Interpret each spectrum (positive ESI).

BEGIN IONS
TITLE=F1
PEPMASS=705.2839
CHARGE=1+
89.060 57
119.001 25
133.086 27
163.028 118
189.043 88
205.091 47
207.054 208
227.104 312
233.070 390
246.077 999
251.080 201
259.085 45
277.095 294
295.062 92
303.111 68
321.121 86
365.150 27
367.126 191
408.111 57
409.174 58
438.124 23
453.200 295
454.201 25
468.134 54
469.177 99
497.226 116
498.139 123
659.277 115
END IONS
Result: Neutral losses: CH2O2 to 659.277. Small ions: 89.060 C4H9O2+. Eluted at 2.6 min.

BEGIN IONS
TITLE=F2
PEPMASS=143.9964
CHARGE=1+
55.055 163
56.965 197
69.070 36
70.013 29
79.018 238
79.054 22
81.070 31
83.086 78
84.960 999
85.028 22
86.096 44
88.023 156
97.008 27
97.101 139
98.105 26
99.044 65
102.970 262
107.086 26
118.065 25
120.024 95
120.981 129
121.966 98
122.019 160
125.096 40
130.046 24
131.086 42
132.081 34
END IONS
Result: Likely inorganic or metal-containing ion. Eluted at 2.7 min.

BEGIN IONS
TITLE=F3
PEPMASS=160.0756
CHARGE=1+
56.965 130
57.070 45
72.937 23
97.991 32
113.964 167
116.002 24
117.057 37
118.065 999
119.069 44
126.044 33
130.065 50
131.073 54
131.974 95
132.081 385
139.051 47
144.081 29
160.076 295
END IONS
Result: Tentatively Indole-3-acetaldehyde, O=CCc1c[nH]c2ccccc12 (C10H9NO, [M+H]+). This scan alone may not settle the call. Eluted at 2.8 min.
Possible structures for C10H9NO [M+H]+ (probability): 54% Indole-3-acetaldehyde, O=CCc1c[nH]c2ccccc12; 46% other
Peak formulas, by exact mass: m/z 118.065 C8H8N+ loss of C2H2O; m/z 130.065 C9H8N+ loss of CH2O; m/z 132.081 C9H10N+ loss of CO; m/z 160.076 precursor

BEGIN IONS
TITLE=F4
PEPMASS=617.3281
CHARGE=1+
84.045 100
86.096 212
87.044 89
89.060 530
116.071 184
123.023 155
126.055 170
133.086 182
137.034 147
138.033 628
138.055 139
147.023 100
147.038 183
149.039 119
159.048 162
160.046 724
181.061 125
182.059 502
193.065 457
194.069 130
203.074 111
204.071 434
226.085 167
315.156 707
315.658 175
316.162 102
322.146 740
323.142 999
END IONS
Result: Ion C30H45N6O8+, likely [M+H]+ of C30H44N6O8; structure open. This scan alone may not settle the call. Eluted at 3.0 min.
Peak formulas, by exact mass: m/z 84.045 C4H6NO+; m/z 86.096 C5H12N+; m/z 87.044 C4H7O2+; m/z 116.071 C5H10NO2+; m/z 126.055 C6H8NO2+; m/z 137.034 C6H5N2O2+; m/z 138.055 C7H8NO2+; m/z 181.061 C8H9N2O3+; m/z 182.059 C10H6N4+•; m/z 193.065 C14H9O+; m/z 322.146 C23H18N2+•; m/z 323.142 C24H19O+

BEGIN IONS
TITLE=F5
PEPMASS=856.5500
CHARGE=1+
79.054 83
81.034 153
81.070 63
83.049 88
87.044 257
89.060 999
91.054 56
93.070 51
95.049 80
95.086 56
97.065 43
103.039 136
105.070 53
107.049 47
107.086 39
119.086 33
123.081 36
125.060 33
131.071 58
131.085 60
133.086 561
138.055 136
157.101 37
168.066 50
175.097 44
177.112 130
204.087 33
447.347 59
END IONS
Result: Small ions: 138.055 C7H8NO2+, 131.085 C10H11+, 131.071 C6H11O3+, 105.070 C8H9+, 103.039 C4H7O3+, 95.086 C7H11+, 95.049 C6H7O+, 93.070 C7H9+, 91.054 C7H7+, 89.060 C4H9O2+, 87.044 C4H7O2+, 83.049 C5H7O+, 81.070 C6H9+, 81.034 C5H5O+, 79.054 C6H7+. Commonly read as 89.060 (polyethylene glycol unit), though other structures fit. Eluted at 3.4 min.

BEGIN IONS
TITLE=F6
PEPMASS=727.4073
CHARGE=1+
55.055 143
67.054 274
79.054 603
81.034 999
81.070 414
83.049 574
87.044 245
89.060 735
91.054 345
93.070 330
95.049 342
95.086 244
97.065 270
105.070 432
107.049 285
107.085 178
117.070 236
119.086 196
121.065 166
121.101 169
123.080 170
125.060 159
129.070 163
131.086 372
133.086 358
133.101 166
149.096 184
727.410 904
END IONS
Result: Small ions: 149.096 C10H13O+, 131.086 C10H11+, 129.070 C10H9+, 123.080 C8H11O+, 121.101 C9H13+, 121.065 C8H9O+, 119.086 C9H11+, 117.070 C9H9+, 107.085 C8H11+, 105.070 C8H9+, 97.065 C6H9O+, 95.086 C7H11+, 93.070 C7H9+, 91.054 C7H7+, 89.060 C4H9O2+, 87.044 C4H7O2+, 83.049 C5H7O+, 81.070 C6H9+, 81.034 C5H5O+, 79.054 C6H7+, 67.054 C5H7+, 55.055 C4H7+. Commonly read as 91.054 (benzyl or tropylium), 89.060 (polyethylene glycol unit), though other structures fit. Formula candidates: C34H63O16+ (100% of fragment height); C41H59O11+ (100% of fragment height). Eluted at 3.6 min.

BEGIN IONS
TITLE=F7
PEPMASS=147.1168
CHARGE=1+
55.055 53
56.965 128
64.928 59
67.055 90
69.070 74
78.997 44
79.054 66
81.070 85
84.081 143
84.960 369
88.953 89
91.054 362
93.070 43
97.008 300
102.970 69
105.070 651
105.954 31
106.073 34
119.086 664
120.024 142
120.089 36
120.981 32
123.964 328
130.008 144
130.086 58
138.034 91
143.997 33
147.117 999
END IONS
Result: Neutral losses: C2H4 to 119.086, C3H6 to 105.070, C4H8 to 91.054, C6H6 to 69.070. Small ions: 119.086 C9H11+, 105.070 C8H9+, 93.070 C7H9+, 91.054 C7H7+, 81.070 C6H9+, 79.054 C6H7+, 69.070 C5H9+, 67.055 C5H7+, 55.055 C4H7+. Commonly read as 91.054 (benzyl or tropylium), though other structures fit. Eluted at 4.0 min.

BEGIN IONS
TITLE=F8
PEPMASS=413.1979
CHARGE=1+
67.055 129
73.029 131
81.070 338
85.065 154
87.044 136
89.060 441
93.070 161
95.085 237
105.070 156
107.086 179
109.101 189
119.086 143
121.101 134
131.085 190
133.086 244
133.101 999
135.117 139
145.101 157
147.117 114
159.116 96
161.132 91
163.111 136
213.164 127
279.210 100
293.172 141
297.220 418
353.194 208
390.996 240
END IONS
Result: Small ions: 161.132 C12H17+, 159.116 C12H15+, 147.117 C11H15+, 145.101 C11H13+, 135.117 C10H15+, 131.085 C10H11+, 121.101 C9H13+, 119.086 C9H11+, 109.101 C8H13+, 107.086 C8H11+, 105.070 C8H9+, 95.085 C7H11+, 93.070 C7H9+, 89.060 C4H9O2+, 87.044 C4H7O2+, 85.065 C5H9O+, 81.070 C6H9+, 73.029 C3H5O2+, 67.055 C5H7+. Commonly read as 89.060 (polyethylene glycol unit), though other structures fit. Eluted at 4.1 min.

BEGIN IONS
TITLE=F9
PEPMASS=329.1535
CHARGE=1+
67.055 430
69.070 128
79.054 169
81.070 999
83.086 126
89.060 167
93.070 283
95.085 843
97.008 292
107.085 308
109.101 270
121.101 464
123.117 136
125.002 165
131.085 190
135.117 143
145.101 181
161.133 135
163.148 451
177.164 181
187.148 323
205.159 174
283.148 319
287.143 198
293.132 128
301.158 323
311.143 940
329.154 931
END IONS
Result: Best ion formula, uncertain: C23H21O2+. Possibly formed in the source. Eluted at 4.3 min.
Peak formulas, by exact mass: m/z 67.055 C5H7+; m/z 69.070 C5H9+; m/z 79.054 C6H7+; m/z 81.070 C6H9+; m/z 83.086 C6H11+; m/z 93.070 C7H9+; m/z 95.085 C7H11+; m/z 107.085 C8H11+; m/z 109.101 C8H13+; m/z 121.101 C9H13+; m/z 131.085 C10H11+; m/z 145.101 C11H13+; m/z 283.148 C22H19+ loss of CH2O2; m/z 287.143 C21H19O+ loss of C2H2O; m/z 293.132 C23H17+ loss of 2 H2O; m/z 301.158 C22H21O+ loss of CO; m/z 311.143 C23H19O+ loss of H2O; m/z 329.154 precursor

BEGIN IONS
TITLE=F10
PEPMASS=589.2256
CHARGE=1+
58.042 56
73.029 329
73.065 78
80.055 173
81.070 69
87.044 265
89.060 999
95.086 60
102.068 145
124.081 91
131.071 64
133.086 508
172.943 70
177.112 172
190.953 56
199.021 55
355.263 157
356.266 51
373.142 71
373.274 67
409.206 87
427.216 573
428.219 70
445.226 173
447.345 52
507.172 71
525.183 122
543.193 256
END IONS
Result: Small ions: 131.071 C6H11O3+, 95.086 C7H11+, 89.060 C4H9O2+, 87.044 C4H7O2+, 81.070 C6H9+, 73.065 C4H9O+, 73.029 C3H5O2+. Commonly read as 89.060 (polyethylene glycol unit), though other structures fit. Eluted at 4.5 min.

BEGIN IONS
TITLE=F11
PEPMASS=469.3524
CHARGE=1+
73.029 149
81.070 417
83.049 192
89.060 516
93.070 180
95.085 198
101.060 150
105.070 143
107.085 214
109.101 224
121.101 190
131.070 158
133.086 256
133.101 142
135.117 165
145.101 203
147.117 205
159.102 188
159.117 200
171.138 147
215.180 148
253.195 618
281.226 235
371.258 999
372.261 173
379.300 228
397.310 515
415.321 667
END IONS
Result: Best ion formula, uncertain: C27H49O6+. Eluted at 4.5 min.
Possible structures for C27H48O6 [M+H]+ (probability): 14% Scymnol, CC(CCC(O)C(CO)CO)C1CCC2C3C(O)CC4CC(O)CCC4(C)C3CC(O)C12C; 8% 5alpha-cholestane-3beta,4beta,6beta,8,15beta,24-hexaol, CC(C)C(O)CCC(C)C1CC(O)C2C1(C)CCC1C3(C)CCC(O)C(O)C3C(O)CC12O; 4% CC(CO)CCCC(C)C1C(O)C(O)C2C3C(O)C(O)C4CC(O)CCC4(C)C3CCC12C; 4% 5beta-Dermophol, CC(CCCC(O)(CO)CO)C1CCC2C3C(O)CC4CC(O)CCC4(C)C3CC(O)C12C; 70% other
Peak formulas, by exact mass: m/z 73.029 C3H5O2+; m/z 81.070 C6H9+; m/z 83.049 C5H7O+; m/z 93.070 C7H9+; m/z 95.085 C7H11+; m/z 101.060 C5H9O2+; m/z 105.070 C8H9+; m/z 107.085 C8H11+; m/z 109.101 C8H13+; m/z 121.101 C9H13+; m/z 131.070 C6H11O3+; m/z 135.117 C10H15+; m/z 145.101 C11H13+; m/z 147.117 C11H15+; m/z 159.102 C8H15O3+; m/z 159.117 C12H15+; m/z 171.138 C10H19O2+; m/z 215.180 C16H23+; m/z 253.195 C19H25+; m/z 371.258 C24H35O3+ loss of C3H14O3; m/z 379.300 C27H39O+ loss of H10O5; m/z 397.310 C27H41O2+ loss of H8O4; m/z 415.321 C27H43O3+ loss of 3 H2O

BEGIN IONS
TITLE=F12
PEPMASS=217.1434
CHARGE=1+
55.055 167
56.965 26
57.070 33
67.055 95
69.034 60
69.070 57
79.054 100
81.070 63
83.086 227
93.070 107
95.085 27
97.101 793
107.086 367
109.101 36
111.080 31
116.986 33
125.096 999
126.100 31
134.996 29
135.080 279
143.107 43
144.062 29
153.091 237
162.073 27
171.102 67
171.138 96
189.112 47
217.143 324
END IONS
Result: Tentatively azelaic acid monoethyl ester, CCOC(=O)CCCCCCCC(=O)O (C11H20O4, [M+H]+). Eluted at 4.5 min.
Possible structures for C11H20O4 [M+H]+ (probability): 54% azelaic acid monoethyl ester, CCOC(=O)CCCCCCCC(=O)O; 3% Undecanedioic acid, O=C(O)CCCCCCCCCC(=O)O; 43% other
Peak formulas, by exact mass: m/z 55.055 C4H7+; m/z 67.055 C5H7+; m/z 69.034 C4H5O+; m/z 69.070 C5H9+; m/z 79.054 C6H7+; m/z 81.070 C6H9+; m/z 83.086 C6H11+; m/z 93.070 C7H9+; m/z 97.101 C7H13+; m/z 107.086 C8H11+; m/z 125.096 C8H13O+ loss of C3H8O3; m/z 135.080 C9H11O+ loss of C2H10O3; m/z 143.107 C8H15O2+ loss of C3H6O2; m/z 153.091 C9H13O2+ loss of C2H8O2; m/z 171.102 C9H15O3+ loss of C2H6O; m/z 171.138 C10H19O2+ loss of CH2O2; m/z 189.112 C9H17O4+ loss of C2H4; m/z 217.143 precursor

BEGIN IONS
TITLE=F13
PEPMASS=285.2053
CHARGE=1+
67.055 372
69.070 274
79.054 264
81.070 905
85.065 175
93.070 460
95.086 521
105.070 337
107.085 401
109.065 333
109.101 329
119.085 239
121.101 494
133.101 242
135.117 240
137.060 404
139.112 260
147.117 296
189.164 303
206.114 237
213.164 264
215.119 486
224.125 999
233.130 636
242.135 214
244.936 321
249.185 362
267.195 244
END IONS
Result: The ion is C16H29O4+. Eluted at 4.6 min.
Peak formulas, by exact mass: m/z 67.055 C5H7+; m/z 69.070 C5H9+; m/z 79.054 C6H7+; m/z 81.070 C6H9+; m/z 85.065 C5H9O+; m/z 93.070 C7H9+; m/z 95.086 C7H11+; m/z 105.070 C8H9+; m/z 107.085 C8H11+; m/z 109.065 C7H9O+; m/z 109.101 C8H13+; m/z 119.085 C9H11+; m/z 121.101 C9H13+; m/z 135.117 C10H15+; m/z 137.060 C8H9O2+; m/z 139.112 C9H15O+; m/z 147.117 C11H15+; m/z 189.164 C14H21+ loss of C2H8O4; m/z 213.164 C16H21+ loss of H8O4; m/z 249.185 C16H25O2+ loss of 2 H2O; m/z 267.195 C16H27O3+ loss of H2O

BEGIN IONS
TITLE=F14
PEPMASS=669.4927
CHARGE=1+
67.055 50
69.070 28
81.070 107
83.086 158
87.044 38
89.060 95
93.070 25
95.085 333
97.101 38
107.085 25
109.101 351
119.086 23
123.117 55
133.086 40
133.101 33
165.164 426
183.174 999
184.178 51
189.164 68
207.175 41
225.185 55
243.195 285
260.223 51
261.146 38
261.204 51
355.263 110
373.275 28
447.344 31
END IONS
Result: Formula candidates: C38H69O9+ (88% of fragment height). Top candidate: [M+H]+ of C38H68O9. Under C38H69O9+: assigned ions: 355.263 C24H35O2+, 243.195 C14H27O3+, 225.185 C14H25O2+, 207.175 C14H23O+, 189.164 C14H21+, 183.174 C12H23O+, 165.164 C12H21+, 123.117 C9H15+, 109.101 C8H13+, 95.085 C7H11+, 83.086 C6H11+, 81.070 C6H9+, 67.055 C5H7+. Eluted at 4.9 min.

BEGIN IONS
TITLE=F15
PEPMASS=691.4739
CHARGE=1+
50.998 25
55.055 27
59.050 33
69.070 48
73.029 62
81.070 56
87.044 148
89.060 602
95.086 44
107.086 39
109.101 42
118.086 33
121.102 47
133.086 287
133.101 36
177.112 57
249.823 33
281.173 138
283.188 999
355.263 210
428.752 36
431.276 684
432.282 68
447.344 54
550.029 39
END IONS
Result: Small ions: 89.060 C4H9O2+, 87.044 C4H7O2+, 81.070 C6H9+, 73.029 C3H5O2+. Commonly read as 89.060 (polyethylene glycol unit), though other structures fit. Formula candidates: C35H67N2O11+ (89% of fragment height). Eluted at 4.9 min.

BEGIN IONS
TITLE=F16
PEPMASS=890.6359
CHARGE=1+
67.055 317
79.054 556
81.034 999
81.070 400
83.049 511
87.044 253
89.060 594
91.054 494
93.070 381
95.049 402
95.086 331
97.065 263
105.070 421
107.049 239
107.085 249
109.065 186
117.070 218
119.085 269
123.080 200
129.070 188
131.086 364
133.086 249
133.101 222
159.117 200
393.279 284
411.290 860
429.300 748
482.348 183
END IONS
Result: Best ion formula, uncertain: C44H92NO16+. Another ion of the same compound would help confirm this. Eluted at 5.0 min.
Peak formulas, by exact mass: m/z 67.055 C5H7+; m/z 79.054 C6H7+; m/z 81.034 C5H5O+; m/z 81.070 C6H9+; m/z 83.049 C5H7O+; m/z 87.044 C4H7O2+; m/z 89.060 C4H9O2+; m/z 91.054 C7H7+; m/z 93.070 C7H9+; m/z 95.049 C6H7O+; m/z 95.086 C7H11+; m/z 97.065 C6H9O+; m/z 105.070 C8H9+; m/z 107.049 C7H7O+; m/z 107.085 C8H11+; m/z 109.065 C7H9O+; m/z 117.070 C9H9+; m/z 119.085 C9H11+; m/z 123.080 C8H11O+; m/z 129.070 C10H9+; m/z 131.086 C10H11+; m/z 159.117 C12H15+; m/z 393.279 C27H37O2+; m/z 411.290 C27H39O3+; m/z 429.300 C27H41O4+; m/z 482.348 C27H48NO6+

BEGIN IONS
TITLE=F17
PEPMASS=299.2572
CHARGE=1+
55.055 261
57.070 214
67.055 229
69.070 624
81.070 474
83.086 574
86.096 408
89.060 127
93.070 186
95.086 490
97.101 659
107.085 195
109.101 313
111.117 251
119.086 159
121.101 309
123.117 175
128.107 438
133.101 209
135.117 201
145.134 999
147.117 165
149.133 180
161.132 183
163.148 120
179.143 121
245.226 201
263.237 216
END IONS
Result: Neutral losses: 2 H2O to 263.237, 3 H2O to 245.226. Small ions: 123.117 C9H15+, 111.117 C8H15+, 109.101 C8H13+, 97.101 C7H13+, 95.086 C7H11+, 93.070 C7H9+, 89.060 C4H9O2+, 86.096 C5H12N+, 83.086 C6H11+, 81.070 C6H9+, 69.070 C5H9+, 67.055 C5H7+, 57.070 C4H9+, 55.055 C4H7+. Commonly read as 86.096 (leucine or isoleucine immonium), though other structures fit. Eluted at 5.2 min.

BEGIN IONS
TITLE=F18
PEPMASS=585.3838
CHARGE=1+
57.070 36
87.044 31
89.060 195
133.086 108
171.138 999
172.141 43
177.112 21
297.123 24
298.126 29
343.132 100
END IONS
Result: Tentatively CCCCCCCC(=O)OCCOCCOCCOCCOCCOCCOCCOCCOCCOCCO (C28H56O12, [M+H]+). Eluted at 5.3 min.
Possible structures for C28H56O12 [M+H]+ (probability): 53% CCCCCCCC(=O)OCCOCCOCCOCCOCCOCCOCCOCCOCCOCCO; 11% CCCCC(CC)C(=O)OCCOCCOCCOCCOCCOCCOCCOCCOCCOCCO; 36% other
Peak formulas, by exact mass: m/z 89.060 C4H9O2+; m/z 171.138 C10H19O2+

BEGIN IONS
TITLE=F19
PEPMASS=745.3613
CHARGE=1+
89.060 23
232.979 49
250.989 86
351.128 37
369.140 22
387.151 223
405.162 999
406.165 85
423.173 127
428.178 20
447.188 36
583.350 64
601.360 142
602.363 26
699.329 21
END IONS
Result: Best ion formula, uncertain: C36H57O16+. This scan alone may not settle the call. Eluted at 5.5 min.
Peak formulas, by exact mass: m/z 387.151 C14H27O12+; m/z 423.173 C14H31O14+; m/z 583.350 C31H51O10+; m/z 601.360 C31H53O11+

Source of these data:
Species: Homo sapiens
Mass spectrometer: Q Exactive
Study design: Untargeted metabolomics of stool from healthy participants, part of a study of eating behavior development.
Extract: ethanol-water (9:1)
Method: C18 RP-UHPLC, Q Exactive, positive mode
Material: stool
Clinical group: healthy
Data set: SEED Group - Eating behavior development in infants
Tags: Metabolomics
